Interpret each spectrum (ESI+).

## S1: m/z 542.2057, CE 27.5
vs [over 70%]: m/z 211.0966 [C11H15O4+]
s [30 to 70%]: m/z 193.0861 [C11H13O3+] 209.0809 [C11H13O4+]
m [10 to 30%]: m/z 105.0703 [C8H9+] 133.0650 [C9H9O+] 149.0599 [C9H9O2+] 150.0676 [C9H10O2+•] 165.0911 [C10H13O2+] 167.0706 [C9H11O3+]
w [up to 10%]: m/z 118.0417 121.0652 [C8H9O+] 137.0599 [C8H9O2+] 177.0549 [C10H9O3+] 223.0425 [C11H11O3S+]
Assignment: Best ion formula, uncertain: C25H36NO10S+. (p = 0.81).

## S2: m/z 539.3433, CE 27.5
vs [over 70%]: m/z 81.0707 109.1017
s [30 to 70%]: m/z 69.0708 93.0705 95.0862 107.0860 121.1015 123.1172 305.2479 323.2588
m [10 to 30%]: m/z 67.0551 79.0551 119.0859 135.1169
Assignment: By mass alone: 135.1169 C10H15+, 123.1172 C9H15+, 121.1015 C9H13+, 119.0859 C9H11+, 109.1017 C8H13+, 107.0860 C8H11+, 95.0862 C7H11+, 93.0705 C7H9+. No formula scored well. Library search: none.

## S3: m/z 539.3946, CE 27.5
vs [over 70%]: m/z 227.1279 [C12H19O4+] 313.2738 [C19H37O3+] 521.3840 [C31H53O6+ (H2O lost)]
s [30 to 70%]: m/z 57.0708 [C4H9+] 71.0864 [C5H11+] 81.0707 [C6H9+] 93.0705 [C7H9+] 95.0861 [C7H11+] 135.1171 [C10H15+] 163.1120 [C11H15O+] 283.1543 [C15H23O5+]
m [10 to 30%]: m/z 67.0551 [C5H7+] 79.0550 [C6H7+] 145.1014 [C11H13+]
Assignment: Best ion formula, uncertain: C31H55O7+.

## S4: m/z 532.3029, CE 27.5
vs [over 70%]: m/z 184.0734 [C5H15NO4P+]
s [30 to 70%]: m/z 86.0970 [C5H12N+]
m [10 to 30%]: m/z 125.0000 [C2H6O4P+]
w [up to 10%]: m/z 60.0816 [C3H10N+] 67.0550 71.0738 81.0705 95.0860 98.9846 104.1074 105.0702 203.1794 291.1963 532.3027 [C26H47NO8P+ (precursor)]
Assignment: A weak lead: PC 18:3, C26H46NO8P, [M+H]+. (p = 0.51).

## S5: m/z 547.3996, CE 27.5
vs [over 70%]: m/z 547.4022 [C33H55O6+ (precursor)]
s [30 to 70%]: m/z 67.0551 [C5H7+] 81.0706 [C6H9+] 529.3880
m [10 to 30%]: m/z 55.0552 [C4H7+] 79.0550 [C6H7+] 81.0341 [C5H5O+] 91.0549 [C7H7+] 93.0705 [C7H9+] 95.0860 [C7H11+] 105.0705 [C8H9+] 107.0859 [C8H11+] 119.0859 [C9H11+] 267.1588 [C15H23O4+]
Assignment: Best ion formula, uncertain: C33H55O6+. (p = 0.85).

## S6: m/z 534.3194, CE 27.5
vs [over 70%]: m/z 184.0734 [C5H15NO4P+]
m [10 to 30%]: m/z 86.0971 [C5H12N+] 125.0001 [C2H6O4P+]
w [up to 10%]: m/z 60.0816 [C3H10N+] 71.0738 98.9846 104.1075 [C5H14NO+] 516.3078 534.3193 [C26H49NO8P+ (precursor)]
Assignment: Probably PC 18:2, C26H48NO8P, as [M+H]+. (p = 0.72).

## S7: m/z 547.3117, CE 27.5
vs [over 70%]: m/z 293.2112 [C18H29O3+]
s [30 to 70%]: m/z 55.0551 [C4H7+] 61.0293 [C2H5O2+] 67.0551 [C5H7+] 79.0550 [C6H7+] 81.0342 [C5H5O+] 81.0706 [C6H9+] 85.0291 [C4H5O2+] 97.0288 [C5H5O2+] 97.1017 [C7H13+] 125.0962 [C8H13O+] 189.1121 [C9H17O4+] 275.2011 [C18H27O2+] 385.2591 [C21H37O6+ (C6H10O5 lost)]
Assignment: Best ion formula, uncertain: C27H47O11+. (p = 0.79).

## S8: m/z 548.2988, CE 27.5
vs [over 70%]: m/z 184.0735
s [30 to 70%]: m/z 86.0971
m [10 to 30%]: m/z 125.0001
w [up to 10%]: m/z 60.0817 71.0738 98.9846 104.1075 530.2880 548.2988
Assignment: Formula candidates: C26H47NO9P+ (score 0.82, explains 85%); C31H43NNaO6+ (score 0.13, explains 85%). The first would be C26H46NO9P as [M+H]+. Assuming C26H47NO9P+: peaks explained: 184.0735 C5H15NO4P+, 125.0001 C2H6O4P+, 86.0971 C5H12N+, 60.0817 C3H10N+. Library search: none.

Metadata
Study organism: Macadamia ternifolia
MS platform: Q Exactive
Dataset: Reference metabolome of Macadamia ternifolia, several tissues, redundant spectra removed
